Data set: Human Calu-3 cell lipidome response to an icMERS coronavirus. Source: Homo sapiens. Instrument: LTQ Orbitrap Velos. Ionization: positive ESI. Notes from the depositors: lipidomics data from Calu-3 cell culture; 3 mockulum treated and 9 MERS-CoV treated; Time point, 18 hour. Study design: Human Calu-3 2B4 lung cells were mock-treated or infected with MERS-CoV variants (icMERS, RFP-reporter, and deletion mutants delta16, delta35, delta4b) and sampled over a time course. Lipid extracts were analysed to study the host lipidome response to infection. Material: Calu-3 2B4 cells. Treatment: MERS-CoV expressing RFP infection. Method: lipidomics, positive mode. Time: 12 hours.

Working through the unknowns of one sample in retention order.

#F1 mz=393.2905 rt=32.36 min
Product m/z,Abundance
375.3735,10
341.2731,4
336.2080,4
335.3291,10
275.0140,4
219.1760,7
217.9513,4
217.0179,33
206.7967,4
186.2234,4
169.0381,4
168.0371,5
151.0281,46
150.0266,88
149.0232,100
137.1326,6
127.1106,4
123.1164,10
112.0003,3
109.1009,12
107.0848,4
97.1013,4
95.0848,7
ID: Small ions: 137.1326 C10H17+, 123.1164 C9H15+, 109.1009 C8H13+, 95.0848 C7H11+. Formula: undetermined. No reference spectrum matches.

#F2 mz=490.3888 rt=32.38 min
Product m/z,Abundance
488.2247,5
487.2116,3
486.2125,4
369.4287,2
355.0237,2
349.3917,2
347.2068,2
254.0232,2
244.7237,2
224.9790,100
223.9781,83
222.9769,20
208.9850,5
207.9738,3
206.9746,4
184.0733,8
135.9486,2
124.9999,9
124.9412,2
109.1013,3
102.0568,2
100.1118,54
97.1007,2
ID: Best ion formula, uncertain: C30H52NO4+. This scan alone may not settle the call. Much of the strong signal is not assigned to this ion.

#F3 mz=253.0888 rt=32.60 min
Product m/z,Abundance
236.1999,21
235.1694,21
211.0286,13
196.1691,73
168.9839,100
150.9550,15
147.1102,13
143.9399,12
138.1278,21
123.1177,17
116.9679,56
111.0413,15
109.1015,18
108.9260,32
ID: Small ions: 109.1015 C8H13+. Formula: undetermined. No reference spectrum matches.

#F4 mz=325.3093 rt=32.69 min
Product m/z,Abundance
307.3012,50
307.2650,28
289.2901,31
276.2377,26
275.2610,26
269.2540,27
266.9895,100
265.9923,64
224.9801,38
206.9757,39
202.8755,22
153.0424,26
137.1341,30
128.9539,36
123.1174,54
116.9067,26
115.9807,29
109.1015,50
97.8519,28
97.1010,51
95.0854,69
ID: Best ion formula, uncertain: C21H41O2+.

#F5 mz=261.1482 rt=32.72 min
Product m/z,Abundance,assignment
252.9460,33,
251.9943,35,
243.2101,90,
235.2754,34,
135.1160,55,C10H15+
135.0802,100,C9H11O+
121.1009,42,C9H13+
107.0856,43,C8H11+
106.1007,31,
ID: Best ion formula, uncertain: C16H21O3+. This scan alone may not settle the call.

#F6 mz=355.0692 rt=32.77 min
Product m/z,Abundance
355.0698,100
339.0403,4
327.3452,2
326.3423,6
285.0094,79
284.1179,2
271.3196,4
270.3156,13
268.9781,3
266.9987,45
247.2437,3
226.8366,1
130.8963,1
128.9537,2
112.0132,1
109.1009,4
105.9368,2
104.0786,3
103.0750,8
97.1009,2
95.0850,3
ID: Reads as siloxane background ion.

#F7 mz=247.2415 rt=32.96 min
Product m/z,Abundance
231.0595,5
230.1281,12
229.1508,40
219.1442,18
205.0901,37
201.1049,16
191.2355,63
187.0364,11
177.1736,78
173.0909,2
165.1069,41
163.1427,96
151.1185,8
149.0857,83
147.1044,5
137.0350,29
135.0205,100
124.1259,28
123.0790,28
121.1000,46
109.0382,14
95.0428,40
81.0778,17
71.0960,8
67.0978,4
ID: The ion is C18H31+. This scan alone may not settle the call. Much of the strong signal is not assigned to this ion.

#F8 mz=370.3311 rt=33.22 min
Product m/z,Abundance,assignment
370.3327,60,C22H44NO3+ precursor
352.3229,19,
334.3109,18,C22H40NO+ loss of 2 H2O
328.3208,54,C20H42NO2+ loss of C2H2O
325.3302,7,
324.3256,15,C21H42NO+ loss of CH2O2
323.3305,6,
314.3426,13,C20H44NO+ loss of C2O2
310.9966,5,
305.3202,7,
268.9491,5,
195.0360,100,
151.1482,5,C11H19+
149.1330,3,
141.1277,5,C9H17O+
137.1322,9,C10H17+
128.9532,6,
127.1116,9,C8H15O+
125.1324,7,C9H17+
123.1166,17,C9H15+
116.9679,18,
113.0961,6,C7H13O+
111.1166,22,C8H15+
109.1009,22,C8H13+
102.0913,8,C5H12NO+
99.0804,5,C6H11O+
97.1009,40,C7H13+
95.0852,26,C7H11+
ID: Ion C22H44NO3+, likely [M+H]+ of C22H43NO3; structure open.
Structure candidates for C22H43NO3 [M+H]+, most likely first: 2-acetamidoicosanoic acid, CCCCCCCCCCCCCCCCCCC(NC(C)=O)C(=O)O, p=0.19; none of these, p=0.81

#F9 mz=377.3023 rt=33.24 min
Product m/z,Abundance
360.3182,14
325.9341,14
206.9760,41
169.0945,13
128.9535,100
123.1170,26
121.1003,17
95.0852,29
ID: Best ion formula, uncertain: C20H37N6O+. This scan alone may not settle the call.

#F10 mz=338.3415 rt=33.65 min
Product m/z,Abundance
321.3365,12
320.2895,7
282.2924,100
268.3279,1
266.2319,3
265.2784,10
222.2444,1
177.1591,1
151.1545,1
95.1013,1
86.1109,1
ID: Best ion formula, uncertain: C22H44NO+.

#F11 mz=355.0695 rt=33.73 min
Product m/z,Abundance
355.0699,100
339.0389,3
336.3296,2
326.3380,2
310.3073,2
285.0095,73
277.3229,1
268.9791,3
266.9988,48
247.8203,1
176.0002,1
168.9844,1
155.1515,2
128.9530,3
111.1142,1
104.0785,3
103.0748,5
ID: Reads as siloxane background ion.

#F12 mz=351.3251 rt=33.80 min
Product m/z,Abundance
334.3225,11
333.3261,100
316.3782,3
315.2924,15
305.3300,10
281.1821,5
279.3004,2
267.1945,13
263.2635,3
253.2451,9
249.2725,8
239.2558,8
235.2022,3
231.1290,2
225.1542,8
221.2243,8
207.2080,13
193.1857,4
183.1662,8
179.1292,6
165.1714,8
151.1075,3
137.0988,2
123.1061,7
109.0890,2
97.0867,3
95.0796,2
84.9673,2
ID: Best ion formula, uncertain: C23H43O2+. This scan alone may not settle the call. Much of the strong signal is not assigned to this ion.

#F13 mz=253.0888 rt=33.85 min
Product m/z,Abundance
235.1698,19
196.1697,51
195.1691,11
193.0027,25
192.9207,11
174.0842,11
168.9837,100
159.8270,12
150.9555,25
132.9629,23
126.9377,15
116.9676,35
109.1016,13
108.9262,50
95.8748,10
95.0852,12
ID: Small ions: 109.1016 C8H13+, 95.0852 C7H11+. Formula: undetermined. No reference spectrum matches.

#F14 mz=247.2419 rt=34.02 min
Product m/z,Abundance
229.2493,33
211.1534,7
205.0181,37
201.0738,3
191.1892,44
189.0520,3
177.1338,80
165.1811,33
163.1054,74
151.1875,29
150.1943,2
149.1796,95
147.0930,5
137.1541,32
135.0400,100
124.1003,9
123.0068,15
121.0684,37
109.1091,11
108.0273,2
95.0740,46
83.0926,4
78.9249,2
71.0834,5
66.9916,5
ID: The ion is C18H31+. This scan alone may not settle the call. Much of the strong signal is not assigned to this ion.

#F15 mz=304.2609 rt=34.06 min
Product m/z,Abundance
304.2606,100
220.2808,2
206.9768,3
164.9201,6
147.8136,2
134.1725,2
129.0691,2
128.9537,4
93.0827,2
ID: The ion is C18H35NNaO+. This ion alone may not settle the call.

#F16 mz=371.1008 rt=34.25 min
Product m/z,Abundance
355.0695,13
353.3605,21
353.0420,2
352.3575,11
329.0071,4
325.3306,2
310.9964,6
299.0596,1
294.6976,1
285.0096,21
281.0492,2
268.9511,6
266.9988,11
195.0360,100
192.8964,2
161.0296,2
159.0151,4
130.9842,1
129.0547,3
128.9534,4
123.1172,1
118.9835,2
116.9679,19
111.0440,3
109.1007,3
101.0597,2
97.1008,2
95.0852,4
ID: Reads as siloxane background ion. This scan alone may not settle the call.

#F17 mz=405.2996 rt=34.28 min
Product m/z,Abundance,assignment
312.1662,6,
275.1631,5,C17H23O3+
207.8343,5,
165.0169,5,
164.9216,8,
149.0233,100,C8H5O3+
142.0179,5,
128.9534,22,
115.0904,5,
109.1007,12,C8H13+
104.9984,5,
104.9942,4,
93.9615,5,
ID: Best ion formula, uncertain: C25H41O4+. This scan alone may not settle the call.

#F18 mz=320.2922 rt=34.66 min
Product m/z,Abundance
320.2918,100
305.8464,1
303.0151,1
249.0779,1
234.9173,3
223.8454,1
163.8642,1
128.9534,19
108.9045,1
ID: The ion is C19H39NNaO+. This ion alone may not settle the call.

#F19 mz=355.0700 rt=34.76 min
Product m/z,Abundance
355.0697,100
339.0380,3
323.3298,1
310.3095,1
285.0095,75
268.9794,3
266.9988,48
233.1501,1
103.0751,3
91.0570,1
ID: Reads as siloxane background ion.
